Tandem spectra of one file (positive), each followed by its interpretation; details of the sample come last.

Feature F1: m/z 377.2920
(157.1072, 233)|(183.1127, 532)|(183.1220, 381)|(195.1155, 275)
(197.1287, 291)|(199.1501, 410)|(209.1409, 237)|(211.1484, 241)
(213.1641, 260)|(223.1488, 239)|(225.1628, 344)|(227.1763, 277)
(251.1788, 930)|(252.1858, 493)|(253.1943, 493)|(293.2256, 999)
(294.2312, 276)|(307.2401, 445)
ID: No formula scored well. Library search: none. Eluted at 7.8 min.

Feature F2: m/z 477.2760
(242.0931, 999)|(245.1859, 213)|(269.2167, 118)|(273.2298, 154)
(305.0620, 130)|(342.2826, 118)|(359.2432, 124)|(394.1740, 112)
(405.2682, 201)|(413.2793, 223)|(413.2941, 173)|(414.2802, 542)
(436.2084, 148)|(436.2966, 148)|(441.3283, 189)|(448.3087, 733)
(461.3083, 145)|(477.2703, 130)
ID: Tentative composition C29H37N2O4+. Eluted at 8.0 min.

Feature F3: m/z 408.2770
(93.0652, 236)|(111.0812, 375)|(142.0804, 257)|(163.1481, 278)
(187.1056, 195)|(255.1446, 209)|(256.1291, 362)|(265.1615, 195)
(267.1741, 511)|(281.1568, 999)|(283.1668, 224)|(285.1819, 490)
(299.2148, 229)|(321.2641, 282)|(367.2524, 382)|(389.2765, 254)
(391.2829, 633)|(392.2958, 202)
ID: Fragments with one fitting formula: 163.1481 C12H19+, 111.0812 C7H11O+. No formula scored well. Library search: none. Eluted at 7.5 min.

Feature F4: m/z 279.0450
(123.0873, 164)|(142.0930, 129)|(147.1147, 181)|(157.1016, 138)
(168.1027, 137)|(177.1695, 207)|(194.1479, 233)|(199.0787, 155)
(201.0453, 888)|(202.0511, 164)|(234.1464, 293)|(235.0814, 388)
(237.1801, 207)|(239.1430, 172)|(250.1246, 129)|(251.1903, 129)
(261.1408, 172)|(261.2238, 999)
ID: Neutral losses: HPO3 to 199.0787. No formula scored well. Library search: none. Eluted at 7.8 min.

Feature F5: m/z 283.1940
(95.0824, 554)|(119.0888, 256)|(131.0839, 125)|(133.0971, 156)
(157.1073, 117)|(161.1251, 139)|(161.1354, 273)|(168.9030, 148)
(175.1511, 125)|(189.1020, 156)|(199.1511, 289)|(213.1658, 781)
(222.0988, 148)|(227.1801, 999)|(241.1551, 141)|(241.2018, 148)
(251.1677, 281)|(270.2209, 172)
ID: Neutral losses: CH4O to 251.1677. No formula scored well. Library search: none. Eluted at 7.6 min.

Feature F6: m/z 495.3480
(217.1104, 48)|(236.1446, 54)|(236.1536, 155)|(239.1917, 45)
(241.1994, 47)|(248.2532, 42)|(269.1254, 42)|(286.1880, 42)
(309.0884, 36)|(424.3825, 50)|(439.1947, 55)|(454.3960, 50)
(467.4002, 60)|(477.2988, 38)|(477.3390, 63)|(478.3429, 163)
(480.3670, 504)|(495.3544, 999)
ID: Neutral losses: H2O to 477.3390. No formula scored well. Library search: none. Eluted at 8.1 min.

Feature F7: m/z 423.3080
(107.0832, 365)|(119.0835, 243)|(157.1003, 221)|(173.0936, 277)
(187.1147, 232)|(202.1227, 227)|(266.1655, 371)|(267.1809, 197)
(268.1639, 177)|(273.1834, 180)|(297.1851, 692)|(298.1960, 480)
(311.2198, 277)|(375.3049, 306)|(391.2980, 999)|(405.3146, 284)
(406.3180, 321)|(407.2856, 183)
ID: Neutral losses: CH4S to 375.3049. No formula scored well. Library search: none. Eluted at 8.4 min.

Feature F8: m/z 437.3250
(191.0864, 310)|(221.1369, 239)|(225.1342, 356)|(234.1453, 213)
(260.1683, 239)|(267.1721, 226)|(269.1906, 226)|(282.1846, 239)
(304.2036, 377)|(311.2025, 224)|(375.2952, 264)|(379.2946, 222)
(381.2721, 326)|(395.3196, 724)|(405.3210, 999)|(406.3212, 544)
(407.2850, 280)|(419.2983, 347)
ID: No formula scored well. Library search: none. Eluted at 8.0 min.

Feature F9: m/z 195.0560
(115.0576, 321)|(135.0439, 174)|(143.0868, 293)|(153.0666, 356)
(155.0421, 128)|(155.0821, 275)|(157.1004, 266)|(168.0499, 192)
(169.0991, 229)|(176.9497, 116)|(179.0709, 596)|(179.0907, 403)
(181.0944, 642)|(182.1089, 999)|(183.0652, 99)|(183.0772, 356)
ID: No formula scored well. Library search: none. Eluted at 7.7 min.

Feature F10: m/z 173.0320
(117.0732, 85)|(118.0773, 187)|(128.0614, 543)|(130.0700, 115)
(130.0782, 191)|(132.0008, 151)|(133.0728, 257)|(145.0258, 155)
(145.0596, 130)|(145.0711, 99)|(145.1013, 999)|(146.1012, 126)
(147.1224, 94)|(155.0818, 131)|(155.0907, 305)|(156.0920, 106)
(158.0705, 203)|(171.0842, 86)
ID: No formula scored well. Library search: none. Eluted at 7.7 min.

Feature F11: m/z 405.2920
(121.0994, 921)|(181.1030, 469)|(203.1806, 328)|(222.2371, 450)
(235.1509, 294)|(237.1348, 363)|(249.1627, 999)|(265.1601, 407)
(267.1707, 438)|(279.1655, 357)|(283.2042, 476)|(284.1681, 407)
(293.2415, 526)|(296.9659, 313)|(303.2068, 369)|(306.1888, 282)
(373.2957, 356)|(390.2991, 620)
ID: No formula scored well. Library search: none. Eluted at 8.0 min.

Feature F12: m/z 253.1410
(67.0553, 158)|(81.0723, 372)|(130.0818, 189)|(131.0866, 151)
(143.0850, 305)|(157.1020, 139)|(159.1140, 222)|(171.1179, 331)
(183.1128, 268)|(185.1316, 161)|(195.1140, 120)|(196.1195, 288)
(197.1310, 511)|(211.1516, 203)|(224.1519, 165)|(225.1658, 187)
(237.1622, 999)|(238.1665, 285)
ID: No formula scored well. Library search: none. Eluted at 7.6 min.

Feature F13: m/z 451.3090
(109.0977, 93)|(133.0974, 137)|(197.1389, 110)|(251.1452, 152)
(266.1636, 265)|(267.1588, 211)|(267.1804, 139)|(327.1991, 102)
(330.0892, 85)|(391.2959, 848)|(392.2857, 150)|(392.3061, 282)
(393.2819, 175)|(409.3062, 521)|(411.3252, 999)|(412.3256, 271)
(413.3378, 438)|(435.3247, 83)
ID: Fragments with one fitting formula: 133.0974 C5H13N2O2+. No formula scored well. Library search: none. Eluted at 8.0 min.

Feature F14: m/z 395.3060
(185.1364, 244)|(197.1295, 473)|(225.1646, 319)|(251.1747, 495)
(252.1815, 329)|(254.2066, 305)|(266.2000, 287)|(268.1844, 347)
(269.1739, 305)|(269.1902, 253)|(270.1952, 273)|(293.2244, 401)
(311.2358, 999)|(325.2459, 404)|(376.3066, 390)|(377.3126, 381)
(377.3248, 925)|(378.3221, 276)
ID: No formula scored well. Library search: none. Eluted at 8.3 min.

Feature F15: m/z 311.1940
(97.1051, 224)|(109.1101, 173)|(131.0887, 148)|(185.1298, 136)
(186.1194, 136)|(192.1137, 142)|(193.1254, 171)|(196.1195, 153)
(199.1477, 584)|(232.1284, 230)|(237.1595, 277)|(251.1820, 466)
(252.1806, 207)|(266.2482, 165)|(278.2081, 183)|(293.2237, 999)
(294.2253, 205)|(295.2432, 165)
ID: No formula scored well. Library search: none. Eluted at 8.2 min.

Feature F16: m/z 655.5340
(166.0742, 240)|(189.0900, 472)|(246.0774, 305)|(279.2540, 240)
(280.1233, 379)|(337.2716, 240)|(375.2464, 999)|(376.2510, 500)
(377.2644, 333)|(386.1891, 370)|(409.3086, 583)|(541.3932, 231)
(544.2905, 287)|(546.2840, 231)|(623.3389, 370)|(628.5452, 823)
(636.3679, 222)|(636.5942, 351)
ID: Reads as inorganic or metal-containing ion. A better scan would help confirm this. Eluted at 7.5 min.

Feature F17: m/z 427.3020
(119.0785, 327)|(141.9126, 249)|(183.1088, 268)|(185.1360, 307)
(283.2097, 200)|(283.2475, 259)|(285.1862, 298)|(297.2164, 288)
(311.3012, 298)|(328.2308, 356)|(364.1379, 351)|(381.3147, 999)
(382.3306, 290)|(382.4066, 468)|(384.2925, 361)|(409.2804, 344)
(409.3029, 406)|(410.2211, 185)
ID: No formula scored well. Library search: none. Eluted at 7.6 min.

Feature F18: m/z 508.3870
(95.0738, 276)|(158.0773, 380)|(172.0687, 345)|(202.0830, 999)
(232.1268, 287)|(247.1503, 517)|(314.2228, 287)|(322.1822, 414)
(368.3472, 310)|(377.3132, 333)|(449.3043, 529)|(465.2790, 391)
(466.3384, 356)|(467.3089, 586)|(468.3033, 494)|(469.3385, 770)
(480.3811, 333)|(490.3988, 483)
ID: Neutral losses: C3H6 to 466.3384. No formula scored well. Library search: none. Eluted at 8.1 min.

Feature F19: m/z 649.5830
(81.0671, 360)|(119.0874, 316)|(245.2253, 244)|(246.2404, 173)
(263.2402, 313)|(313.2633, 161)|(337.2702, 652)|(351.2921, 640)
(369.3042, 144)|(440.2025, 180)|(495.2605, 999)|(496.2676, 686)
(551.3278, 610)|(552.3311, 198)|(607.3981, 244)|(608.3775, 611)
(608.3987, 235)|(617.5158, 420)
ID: No formula scored well. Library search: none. Eluted at 7.5 min.

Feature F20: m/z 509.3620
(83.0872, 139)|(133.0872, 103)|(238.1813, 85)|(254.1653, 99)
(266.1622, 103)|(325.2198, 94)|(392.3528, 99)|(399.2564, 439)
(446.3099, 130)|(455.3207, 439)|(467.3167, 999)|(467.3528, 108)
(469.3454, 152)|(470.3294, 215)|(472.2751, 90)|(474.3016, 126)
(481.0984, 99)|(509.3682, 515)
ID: Neutral losses: C2H2O to 467.3528. No formula scored well. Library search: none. Eluted at 7.8 min.

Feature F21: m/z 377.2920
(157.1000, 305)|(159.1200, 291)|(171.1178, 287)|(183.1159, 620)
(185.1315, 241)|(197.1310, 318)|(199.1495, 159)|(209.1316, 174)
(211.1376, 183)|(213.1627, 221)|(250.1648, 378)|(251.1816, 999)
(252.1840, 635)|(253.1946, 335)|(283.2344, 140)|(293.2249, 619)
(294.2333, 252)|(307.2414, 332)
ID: Fragments with one fitting formula: 171.1178 C13H15+. No formula scored well. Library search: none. Eluted at 8.3 min.

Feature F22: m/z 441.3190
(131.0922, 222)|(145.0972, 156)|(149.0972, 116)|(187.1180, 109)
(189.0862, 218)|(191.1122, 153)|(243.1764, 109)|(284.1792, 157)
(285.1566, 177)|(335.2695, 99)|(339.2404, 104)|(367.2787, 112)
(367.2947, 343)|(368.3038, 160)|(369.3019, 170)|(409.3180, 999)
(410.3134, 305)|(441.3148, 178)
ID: Fragments with one fitting formula: 149.0972 C10H13O+, 145.0972 C6H13N2O2+. No formula scored well. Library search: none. Eluted at 7.7 min.

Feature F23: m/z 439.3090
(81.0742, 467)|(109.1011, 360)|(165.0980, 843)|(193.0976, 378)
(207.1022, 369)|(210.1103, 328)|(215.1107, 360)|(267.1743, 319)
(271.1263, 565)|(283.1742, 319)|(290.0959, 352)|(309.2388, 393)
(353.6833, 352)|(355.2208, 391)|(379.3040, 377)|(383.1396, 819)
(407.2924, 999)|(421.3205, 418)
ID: Fragments with one fitting formula: 109.1011 C8H13+. No formula scored well. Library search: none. Eluted at 7.7 min.

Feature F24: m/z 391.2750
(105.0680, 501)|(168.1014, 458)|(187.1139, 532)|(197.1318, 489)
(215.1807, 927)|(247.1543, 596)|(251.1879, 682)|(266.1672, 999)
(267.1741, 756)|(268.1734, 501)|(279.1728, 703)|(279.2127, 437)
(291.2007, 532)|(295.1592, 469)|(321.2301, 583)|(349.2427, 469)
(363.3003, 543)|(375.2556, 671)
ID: Tentative formulas, best first: C26H35N2O+ (29% of fragment height). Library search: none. Eluted at 7.5 min.

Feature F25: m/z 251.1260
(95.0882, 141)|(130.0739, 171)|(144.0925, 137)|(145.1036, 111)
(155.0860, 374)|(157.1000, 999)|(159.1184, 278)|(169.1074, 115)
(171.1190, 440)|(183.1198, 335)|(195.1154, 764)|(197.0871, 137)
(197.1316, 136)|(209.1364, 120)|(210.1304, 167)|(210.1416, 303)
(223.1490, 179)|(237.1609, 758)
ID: No formula scored well. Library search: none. Eluted at 8.1 min.

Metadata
Source: Lecanicillium psalliotae
Mass spectrometer: Xevo TQ MS
Strain: H35
Medium: brown rice
Data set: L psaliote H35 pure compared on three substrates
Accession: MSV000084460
